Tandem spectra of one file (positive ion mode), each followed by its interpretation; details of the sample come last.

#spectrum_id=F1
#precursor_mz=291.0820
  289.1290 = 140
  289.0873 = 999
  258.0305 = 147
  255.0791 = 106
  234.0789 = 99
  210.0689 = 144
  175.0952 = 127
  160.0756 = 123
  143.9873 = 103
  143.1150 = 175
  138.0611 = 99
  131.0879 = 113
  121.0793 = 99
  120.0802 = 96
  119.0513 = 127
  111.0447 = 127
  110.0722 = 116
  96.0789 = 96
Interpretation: Small ions: 111.0447 C6H7O2+. RT 2.0 min.

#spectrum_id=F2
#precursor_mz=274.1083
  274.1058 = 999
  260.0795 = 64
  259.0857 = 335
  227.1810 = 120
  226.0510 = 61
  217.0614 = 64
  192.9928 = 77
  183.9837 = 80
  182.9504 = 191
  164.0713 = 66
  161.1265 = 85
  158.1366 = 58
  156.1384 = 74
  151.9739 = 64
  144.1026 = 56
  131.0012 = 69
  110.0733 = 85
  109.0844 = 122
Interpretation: Unassigned. RT 1.3 min.

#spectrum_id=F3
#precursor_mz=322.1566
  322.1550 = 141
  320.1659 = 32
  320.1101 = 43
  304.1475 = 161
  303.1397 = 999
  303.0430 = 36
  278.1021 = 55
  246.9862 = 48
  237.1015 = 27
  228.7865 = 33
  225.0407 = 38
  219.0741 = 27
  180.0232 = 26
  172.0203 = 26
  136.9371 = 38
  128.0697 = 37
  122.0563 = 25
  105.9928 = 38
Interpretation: Tentative composition C19H20N3O2+. This scan alone may not settle the call. RT 2.0 min.

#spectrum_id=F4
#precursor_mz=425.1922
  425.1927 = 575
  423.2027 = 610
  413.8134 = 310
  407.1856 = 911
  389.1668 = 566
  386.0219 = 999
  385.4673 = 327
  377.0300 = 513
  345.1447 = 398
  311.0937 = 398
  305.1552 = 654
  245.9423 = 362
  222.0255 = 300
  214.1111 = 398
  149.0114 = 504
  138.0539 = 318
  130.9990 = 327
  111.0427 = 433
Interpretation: Composition C20H29N2O8+; not identified further. This scan alone may not settle the call. Much of the strong signal is not assigned to this ion. RT 2.1 min.

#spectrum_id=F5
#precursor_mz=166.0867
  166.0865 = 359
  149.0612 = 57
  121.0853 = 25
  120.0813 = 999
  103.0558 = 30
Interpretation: Composition C9H12NO2+; not identified further. This scan alone may not settle the call. RT 0.7 min.
Chance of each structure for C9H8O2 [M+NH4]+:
- 0.26 Cinnamic acid, O=C(O)C=Cc1ccccc1
- 0.74 not listed
Peak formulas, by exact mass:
- m/z 120.0813 C8H10N+ (loss of CH2O2)
- m/z 166.0865 C9H12NO2+ (precursor)

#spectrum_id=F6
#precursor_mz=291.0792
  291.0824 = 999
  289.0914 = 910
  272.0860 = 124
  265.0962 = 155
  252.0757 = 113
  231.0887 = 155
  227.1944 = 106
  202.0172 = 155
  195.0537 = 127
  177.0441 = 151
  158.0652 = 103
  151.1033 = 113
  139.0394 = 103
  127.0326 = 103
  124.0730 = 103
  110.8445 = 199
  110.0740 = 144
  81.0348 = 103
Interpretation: Small ions: 139.0394 C7H7O3+. RT 1.9 min.

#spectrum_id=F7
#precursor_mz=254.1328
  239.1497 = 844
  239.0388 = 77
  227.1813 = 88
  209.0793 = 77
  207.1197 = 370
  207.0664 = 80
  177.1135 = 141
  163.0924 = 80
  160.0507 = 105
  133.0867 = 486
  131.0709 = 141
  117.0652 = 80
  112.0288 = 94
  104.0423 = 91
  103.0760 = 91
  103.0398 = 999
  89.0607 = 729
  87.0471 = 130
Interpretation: Probably not a sample metabolite as such: magnesium adduct ion, MgC8H21N3O3Na+. RT 1.9 min.

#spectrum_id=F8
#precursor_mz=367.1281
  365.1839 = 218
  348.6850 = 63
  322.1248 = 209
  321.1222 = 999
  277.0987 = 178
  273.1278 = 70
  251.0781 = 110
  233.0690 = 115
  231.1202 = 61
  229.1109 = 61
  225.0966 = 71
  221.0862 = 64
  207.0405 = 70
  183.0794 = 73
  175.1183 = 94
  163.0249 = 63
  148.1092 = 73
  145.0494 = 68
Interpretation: Tentative composition C20H19N2O5+. This scan alone may not settle the call. RT 2.2 min.

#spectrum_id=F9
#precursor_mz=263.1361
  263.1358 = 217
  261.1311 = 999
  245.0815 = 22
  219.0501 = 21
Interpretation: Tentative composition C12H20N2NaO3+. This ion alone may not settle the call. RT 2.0 min.

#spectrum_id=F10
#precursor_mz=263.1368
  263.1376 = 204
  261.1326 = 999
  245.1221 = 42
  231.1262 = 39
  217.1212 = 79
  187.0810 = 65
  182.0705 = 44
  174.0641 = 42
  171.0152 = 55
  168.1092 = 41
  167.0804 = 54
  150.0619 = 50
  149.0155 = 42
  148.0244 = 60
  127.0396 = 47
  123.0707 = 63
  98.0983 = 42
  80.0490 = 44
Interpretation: Tentative composition C12H20N2NaO3+. This ion alone may not settle the call. RT 1.9 min.

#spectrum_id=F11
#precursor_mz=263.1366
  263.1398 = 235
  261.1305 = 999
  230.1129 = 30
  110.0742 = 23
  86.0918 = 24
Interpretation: Tentative composition C12H20N2NaO3+. This ion alone may not settle the call. RT 1.9 min.

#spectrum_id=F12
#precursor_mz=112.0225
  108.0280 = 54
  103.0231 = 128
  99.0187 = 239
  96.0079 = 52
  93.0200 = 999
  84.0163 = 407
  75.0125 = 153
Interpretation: No annotation. RT 1.2 min.

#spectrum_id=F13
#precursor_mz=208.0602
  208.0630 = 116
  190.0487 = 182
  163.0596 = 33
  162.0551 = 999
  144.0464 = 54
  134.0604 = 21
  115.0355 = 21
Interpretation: Likely formula C10H9NO4 ([M+H]+, ion C10H10NO4+). Likely class: Indoles and derivatives. This scan alone may not settle the call. RT 2.1 min.
Chance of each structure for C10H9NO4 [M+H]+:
- 0.12 2-(7-hydroxy-2-oxo-1,3-dihydroindol-3-yl)acetic acid, O=C(O)CC1C(=O)Nc2c(O)cccc21
- 0.04 2-(6-hydroxy-2-oxo-1,3-dihydroindol-3-yl)acetic acid, O=C(O)CC1C(=O)Nc2cc(O)ccc21
- 0.03 2-(5-hydroxy-2-oxo-1,3-dihydroindol-3-yl)acetic acid, O=C(O)CC1C(=O)Nc2ccc(O)cc21 (in silico)
- 0.81 not listed
Peak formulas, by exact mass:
- m/z 162.0551 C9H8NO2+ (loss of CH2O2)
- m/z 208.0630 C10H10NO4+ (precursor)

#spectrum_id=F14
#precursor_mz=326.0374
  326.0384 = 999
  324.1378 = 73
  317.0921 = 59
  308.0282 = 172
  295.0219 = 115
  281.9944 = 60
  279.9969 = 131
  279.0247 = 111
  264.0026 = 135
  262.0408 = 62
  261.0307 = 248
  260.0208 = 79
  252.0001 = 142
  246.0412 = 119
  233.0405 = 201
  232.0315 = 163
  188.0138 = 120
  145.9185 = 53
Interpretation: [M+H]+ of C11H11N5O3S2, probably Urothion, CSc1c(C(O)CO)sc2nc3nc(N)[nH]c(=O)c3nc12. RT 2.1 min.

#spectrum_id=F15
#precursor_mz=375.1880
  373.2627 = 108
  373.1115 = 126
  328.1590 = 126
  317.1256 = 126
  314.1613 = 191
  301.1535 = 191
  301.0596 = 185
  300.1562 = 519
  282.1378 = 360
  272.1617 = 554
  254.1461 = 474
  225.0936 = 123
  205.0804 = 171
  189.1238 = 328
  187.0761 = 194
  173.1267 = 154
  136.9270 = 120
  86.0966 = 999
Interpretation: Tentative composition C15H27N4O7+. The call may need more than this one scan. RT 2.0 min.
Peak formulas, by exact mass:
- m/z 86.0966 C5H12N+
- m/z 187.0761 C12H11O2+
- m/z 189.1238 C8H17N2O3+
- m/z 300.1562 C13H22N3O5+ (loss of C2H5NO2)

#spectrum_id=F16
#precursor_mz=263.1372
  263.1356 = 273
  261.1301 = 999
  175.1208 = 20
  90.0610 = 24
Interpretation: Tentative composition C12H20N2NaO3+. This ion alone may not settle the call. RT 2.0 min.

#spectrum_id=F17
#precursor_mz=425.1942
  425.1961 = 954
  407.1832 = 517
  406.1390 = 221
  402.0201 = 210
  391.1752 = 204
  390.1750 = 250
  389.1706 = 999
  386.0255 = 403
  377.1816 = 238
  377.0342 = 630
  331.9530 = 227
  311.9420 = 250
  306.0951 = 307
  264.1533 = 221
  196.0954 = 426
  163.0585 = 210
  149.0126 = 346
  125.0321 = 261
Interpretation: Tentative composition C23H30NaO6+. Much of the strong signal is not assigned to this ion. RT 2.1 min.

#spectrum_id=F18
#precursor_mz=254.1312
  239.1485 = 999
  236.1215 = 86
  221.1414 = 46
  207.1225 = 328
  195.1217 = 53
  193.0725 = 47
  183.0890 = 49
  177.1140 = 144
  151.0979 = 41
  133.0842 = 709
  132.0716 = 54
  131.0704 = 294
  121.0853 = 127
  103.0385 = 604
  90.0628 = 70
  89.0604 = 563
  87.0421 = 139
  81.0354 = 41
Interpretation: Unassigned. RT 1.9 min.

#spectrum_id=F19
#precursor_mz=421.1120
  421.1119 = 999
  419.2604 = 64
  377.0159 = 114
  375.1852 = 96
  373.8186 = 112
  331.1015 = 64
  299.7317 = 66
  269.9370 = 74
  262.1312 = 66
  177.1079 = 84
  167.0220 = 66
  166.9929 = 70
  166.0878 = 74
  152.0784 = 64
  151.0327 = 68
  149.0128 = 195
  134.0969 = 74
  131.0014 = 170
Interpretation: Small ions: 134.0969 C9H12N+. RT 2.0 min.

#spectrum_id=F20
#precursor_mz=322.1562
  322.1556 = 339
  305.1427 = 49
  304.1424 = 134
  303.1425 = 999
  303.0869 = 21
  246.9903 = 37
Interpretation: Tentative composition C19H20N3O2+. This scan alone may not settle the call. RT 2.1 min.

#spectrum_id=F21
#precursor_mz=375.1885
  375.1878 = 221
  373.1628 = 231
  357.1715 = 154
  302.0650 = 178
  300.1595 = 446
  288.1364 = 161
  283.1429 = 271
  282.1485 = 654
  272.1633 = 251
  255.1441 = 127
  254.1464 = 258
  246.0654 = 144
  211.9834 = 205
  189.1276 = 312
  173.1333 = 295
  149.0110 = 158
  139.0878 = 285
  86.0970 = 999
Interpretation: Small ions: 86.0970 C5H12N+. RT 2.0 min.

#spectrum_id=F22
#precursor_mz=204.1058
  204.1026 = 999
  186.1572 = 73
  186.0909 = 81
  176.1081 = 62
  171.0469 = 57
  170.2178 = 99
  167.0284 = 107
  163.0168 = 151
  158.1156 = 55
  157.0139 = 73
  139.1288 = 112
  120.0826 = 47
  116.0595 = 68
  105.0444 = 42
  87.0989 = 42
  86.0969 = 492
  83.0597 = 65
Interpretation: Small ions: 86.0969 C5H12N+. RT 0.6 min.

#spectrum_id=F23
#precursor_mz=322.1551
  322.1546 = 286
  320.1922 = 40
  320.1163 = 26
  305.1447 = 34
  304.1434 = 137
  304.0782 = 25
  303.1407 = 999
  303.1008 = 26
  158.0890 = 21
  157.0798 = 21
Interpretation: Tentative composition C19H20N3O2+. This scan alone may not settle the call. RT 2.0 min.

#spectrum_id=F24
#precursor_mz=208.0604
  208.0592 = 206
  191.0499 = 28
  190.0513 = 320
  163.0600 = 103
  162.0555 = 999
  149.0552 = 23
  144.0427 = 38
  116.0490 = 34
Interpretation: Likely formula C10H9NO4 ([M+H]+, ion C10H10NO4+). This scan alone may not settle the call. RT 2.1 min.
Peak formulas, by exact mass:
- m/z 162.0555 C9H8NO2+ (loss of CH2O2)
- m/z 208.0592 C10H10NO4+ (precursor)

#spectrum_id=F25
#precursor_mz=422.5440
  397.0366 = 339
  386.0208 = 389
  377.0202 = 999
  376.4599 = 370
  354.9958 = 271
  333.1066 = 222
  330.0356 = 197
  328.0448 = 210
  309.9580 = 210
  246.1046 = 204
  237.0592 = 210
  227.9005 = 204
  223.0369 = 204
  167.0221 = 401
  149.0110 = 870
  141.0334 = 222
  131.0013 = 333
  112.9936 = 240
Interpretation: No annotation. RT 1.5 min.

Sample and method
Species: Homo sapiens
Instrument: maXis
Study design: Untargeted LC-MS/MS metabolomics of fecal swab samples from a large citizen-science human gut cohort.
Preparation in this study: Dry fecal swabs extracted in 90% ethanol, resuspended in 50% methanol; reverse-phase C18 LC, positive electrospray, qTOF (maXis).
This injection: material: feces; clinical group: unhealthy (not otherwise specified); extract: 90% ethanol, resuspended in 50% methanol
Dataset: AmericanGut3K dataset
